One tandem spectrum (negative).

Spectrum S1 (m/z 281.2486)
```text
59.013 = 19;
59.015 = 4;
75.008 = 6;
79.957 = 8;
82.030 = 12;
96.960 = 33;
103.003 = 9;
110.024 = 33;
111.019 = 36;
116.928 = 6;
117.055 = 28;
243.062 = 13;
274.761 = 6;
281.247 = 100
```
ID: Ion formula probably C18H33O2-. Much of the strong signal is not assigned to this ion. The spectrum may be mixed. Elutes at 4.1 min. Energy setting: 35.

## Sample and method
Organism: Homo sapiens
Instrument: Thermo Orbitrap Fusion Lumos Tribrid
Method: HILIC negative
Time: day 28 after CAR T infusion
Clinical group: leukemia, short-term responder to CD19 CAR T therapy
Material: bone marrow serum
Treatment: CD19 CAR T cell therapy
Sample metadata: sample source: Bone marrow serum
Title: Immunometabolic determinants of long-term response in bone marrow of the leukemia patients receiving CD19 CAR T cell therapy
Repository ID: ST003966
